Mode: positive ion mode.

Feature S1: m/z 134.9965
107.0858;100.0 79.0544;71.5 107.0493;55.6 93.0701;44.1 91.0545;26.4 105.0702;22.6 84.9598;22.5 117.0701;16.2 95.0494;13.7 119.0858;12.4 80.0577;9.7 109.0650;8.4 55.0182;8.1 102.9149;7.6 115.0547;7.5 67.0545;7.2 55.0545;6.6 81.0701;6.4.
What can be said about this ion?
Low-mass fragments fit 55.0182 C3H3O+. Eluted at 9.2 min.

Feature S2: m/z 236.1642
236.1646;100.0(C14H22NO2+ precursor) 91.0544;59.7(C7H7+) 144.1022;25.7(C7H14NO2+ (C7H8 lost)) 101.0600;5.5(C5H9O2+) 136.1124;4.6(C9H14N+) 218.1170;3.6 86.0602;1.5 218.0811;1.5.
What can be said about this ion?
Likely formula C14H22NO2 ([M]+, ion C14H22NO2+). Estimated probability 0.71. Eluted at 9.3 min.
Structure candidates for C14H22NO2 [M]+, most likely first: C[N+](C)(CCCCC(=O)O)Cc1ccccc1 (in silico): 0.17; none of these: 0.83

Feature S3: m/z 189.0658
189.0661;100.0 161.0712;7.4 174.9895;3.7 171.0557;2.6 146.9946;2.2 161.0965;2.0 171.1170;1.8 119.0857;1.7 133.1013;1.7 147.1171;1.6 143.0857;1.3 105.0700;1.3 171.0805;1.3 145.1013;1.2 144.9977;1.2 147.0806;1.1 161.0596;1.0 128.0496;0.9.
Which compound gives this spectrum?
Tentative composition C10H9N2O2+. Eluted at 9.5 min.

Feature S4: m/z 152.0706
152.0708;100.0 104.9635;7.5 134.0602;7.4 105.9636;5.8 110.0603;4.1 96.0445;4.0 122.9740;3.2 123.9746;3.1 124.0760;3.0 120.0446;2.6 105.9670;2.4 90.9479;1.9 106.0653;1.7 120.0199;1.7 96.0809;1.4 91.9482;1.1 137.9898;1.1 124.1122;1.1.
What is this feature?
Composition C8H10NO2+; not identified further. Eluted at 9.4 min.

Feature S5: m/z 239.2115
239.2119;100.0(C14H27N2O+ precursor) 58.0654;14.8(C3H8N+) 166.1229;13.5(C10H16NO+ (C4H11N lost)) 222.1855;5.9(C14H24NO+ (NH3 lost)) 123.1169;5.2(C9H15+) 164.0706;3.9 224.9640;3.8 89.0599;2.5 140.1437;2.4(C9H18N+ (C5H9NO lost)) 100.0759;2.2(C5H10NO+) 225.0433;1.1 221.1283;0.9 144.9978;0.8 57.0702;0.8(C4H9+) 207.0126;0.8 133.0859;0.7 95.0857;0.6(C7H11+) 71.0493;0.6(C4H7O+).
What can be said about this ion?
Likely formula C14H26N2O ([M+H]+, ion C14H27N2O+). Estimated probability 0.79. Eluted at 9.3 min.
Structure candidates for C14H26N2O [M+H]+, most likely first: 1-(2,2,6,6-tetramethylpiperidin-4-yl)piperidin-2-one, CC1(C)CC(N2CCCCC2=O)CC(C)(C)N1: 0.42; 3-methyl-N-(2,2,6,6-tetramethylpiperidin-4-yl)but-2-enamide, CC(C)=CC(=O)NC1CC(C)(C)NC(C)(C)C1: 0.11; 2-methyl-N-(2,2,6,6-tetramethylpiperidin-4-yl)but-2-enamide, CC=C(C)C(=O)NC1CC(C)(C)NC(C)(C)C1: 0.04; N-(2,2,6,6-tetramethylpiperidin-4-yl)cyclobutanecarboxamide, CC1(C)CC(NC(=O)C2CCC2)CC(C)(C)N1: 0.03; none of these: 0.40

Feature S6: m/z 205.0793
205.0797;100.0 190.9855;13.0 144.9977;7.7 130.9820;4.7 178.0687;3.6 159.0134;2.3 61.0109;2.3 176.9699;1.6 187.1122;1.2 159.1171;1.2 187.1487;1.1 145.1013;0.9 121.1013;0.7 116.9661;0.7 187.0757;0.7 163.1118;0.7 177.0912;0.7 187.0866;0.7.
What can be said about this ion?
Precursor loses HCN to 178.0687. Low-mass fragments fit 145.1013 C11H13+. Eluted at 9.4 min.

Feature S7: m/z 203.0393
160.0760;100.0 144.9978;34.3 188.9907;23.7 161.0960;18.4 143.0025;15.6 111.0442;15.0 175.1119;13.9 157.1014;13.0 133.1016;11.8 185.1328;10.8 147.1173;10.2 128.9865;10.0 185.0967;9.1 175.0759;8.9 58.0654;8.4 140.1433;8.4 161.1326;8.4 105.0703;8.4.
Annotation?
Low-mass fragments fit 111.0442 C6H7O2+, 105.0703 C8H9+. Eluted at 9.4 min.

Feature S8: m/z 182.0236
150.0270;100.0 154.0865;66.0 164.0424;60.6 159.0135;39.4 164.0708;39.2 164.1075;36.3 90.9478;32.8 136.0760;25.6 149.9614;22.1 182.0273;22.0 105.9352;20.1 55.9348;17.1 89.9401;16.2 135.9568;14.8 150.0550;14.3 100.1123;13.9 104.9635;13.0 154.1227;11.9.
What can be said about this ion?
Reads as iron adduct ion (FeC4H14O4+). This scan alone may not settle the call. Estimated probability 0.87. Eluted at 9.4 min.

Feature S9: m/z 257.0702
194.0800;100.0(C8H10N4O2+•) 211.0828;23.4(C8H11N4O3+ (CH2S lost)) 181.0721;16.3(C7H9N4O2+ from *n1cnc2c1c(=O)n(C)c(=O)n2C) 226.0698;13.0 227.0600;9.8(C8H11N4O2S+ (CH2O lost)) 193.0719;7.9(C8H9N4O2+ from *Cn1cnc2c1c(=O)n(C)c(=O)n2C) 155.0690;5.4 221.0709;5.3 242.9295;4.0 257.0693;2.9(C9H13N4O3S+ precursor) 170.0802;2.5 239.1421;2.2 137.0589;2.0.
Best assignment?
[M+H]+ of C9H12N4O3S, probably 1,3-dimethyl-7-(methylsulfinylmethyl)purine-2,6-dione, Cn1c(=O)c2c(ncn2C[S+](C)[O-])n(C)c1=O. Likely class: Imidazopyrimidines. Estimated probability 0.73. Eluted at 9.5 min.
Structure candidates for C9H12N4O3S [M+H]+, most likely first: 1,3-dimethyl-7-(methylsulfinylmethyl)purine-2,6-dione, Cn1c(=O)c2c(ncn2C[S+](C)[O-])n(C)c1=O: 0.73; none of these: 0.27

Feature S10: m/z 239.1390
164.0709;100.0(C9H10NO2+ (C3H9NO lost)) 224.9639;29.0 239.1407;17.0(C12H19N2O3+ precursor) 89.0600;14.6 146.0605;11.1(C9H8NO+ (C3H11NO2 lost)) 120.0812;9.6(C8H10N+) 58.0655;7.6(C3H8N+) 165.0583;6.6 225.0431;5.6 159.0137;4.5 221.1292;4.5(C12H17N2O2+ (H2O lost)) 182.0813;4.0(C9H12NO3+ (C3H7N lost)) 166.1233;3.7 121.0324;3.6 175.1124;3.5 133.0861;3.2 121.0652;2.9 221.1173;2.9.
Annotation?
Tentative composition C12H19N2O3+. Estimated probability 0.66. Eluted at 9.2 min.

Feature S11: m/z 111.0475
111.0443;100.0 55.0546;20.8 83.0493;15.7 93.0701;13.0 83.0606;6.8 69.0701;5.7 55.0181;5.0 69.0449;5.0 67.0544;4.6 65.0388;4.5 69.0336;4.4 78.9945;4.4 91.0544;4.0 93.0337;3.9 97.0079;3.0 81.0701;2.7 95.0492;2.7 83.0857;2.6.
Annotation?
No annotation. Eluted at 9.3 min.

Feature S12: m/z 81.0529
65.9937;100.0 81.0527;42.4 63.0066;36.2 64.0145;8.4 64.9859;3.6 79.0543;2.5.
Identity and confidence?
Tentative composition C5H6N+. The selected precursor is its M+1 isotope peak. Eluted at 9.3 min.

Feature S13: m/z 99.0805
79.0544;100.0 99.0806;95.9(C6H11O+ precursor) 81.0701;90.2(C6H9+ (H2O lost)) 71.0493;41.2(C4H7O+ (C2H4 lost)) 53.0389;23.2(C4H5+ (C2H6O lost)) 57.0338;13.1(C3H5O+ (C3H6 lost)) 56.0497;7.5 55.0546;6.4(C4H7+ (C2H4O lost)) 55.0181;6.2(C3H3O+ (C3H8 lost)) 81.0335;6.1 58.0654;5.6 95.0492;5.2 56.0133;4.8 65.0387;4.0 51.0605;4.0.
Which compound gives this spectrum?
Likely formula C6H10O ([M+H]+, ion C6H11O+). Estimated probability 0.99. Eluted at 9.4 min.
Structure candidates for C6H10O [M+H]+, most likely first: Methylpentynol, C#CC(C)(O)CC: 0.17; Cyclohexanone, O=C1CCCCC1: 0.06; 1-cyclobutylethanone, CC(=O)C1CCC1: 0.05; none of these: 0.72

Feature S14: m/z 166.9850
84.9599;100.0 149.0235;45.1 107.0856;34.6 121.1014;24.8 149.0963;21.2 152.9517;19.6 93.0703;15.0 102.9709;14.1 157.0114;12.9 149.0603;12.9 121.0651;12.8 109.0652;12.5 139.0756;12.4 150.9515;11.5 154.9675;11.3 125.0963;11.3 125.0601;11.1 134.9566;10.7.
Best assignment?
No annotation. Eluted at 9.2 min.

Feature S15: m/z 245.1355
151.0729;100.0 139.0729;51.9 153.0886;19.2 183.0992;18.9(C6H11N6O+ (C2H6O2 lost)) 245.1360;14.8(C8H17N6O3+ precursor) 215.1252;2.4 203.1210;2.0.
What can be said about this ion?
Tentative composition C8H17N6O3+. Likely class: Organooxygen compounds. Estimated probability 0.66. Eluted at 9.4 min.
Structure candidates for C8H16N6O3 [M+H]+, most likely first: COCNc1nc(NCO)nc(NCOC)n1: 0.30; COCN(COC)c1nc(N)nc(NCO)n1: 0.11; COCNc1nc(N)nc(N(CO)COC)n1: 0.06; none of these: 0.53

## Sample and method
Instrument: Q Exactive HF
Preparation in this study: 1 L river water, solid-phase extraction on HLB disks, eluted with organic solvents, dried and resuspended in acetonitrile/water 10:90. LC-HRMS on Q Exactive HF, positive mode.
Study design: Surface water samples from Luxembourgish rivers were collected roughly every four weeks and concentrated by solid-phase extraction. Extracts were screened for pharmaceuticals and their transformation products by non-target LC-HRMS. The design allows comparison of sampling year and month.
Setting: river, Luxembourg monitoring
Method: LC-HRMS Q Exactive HF, positive mode
Material: river surface water
Extract: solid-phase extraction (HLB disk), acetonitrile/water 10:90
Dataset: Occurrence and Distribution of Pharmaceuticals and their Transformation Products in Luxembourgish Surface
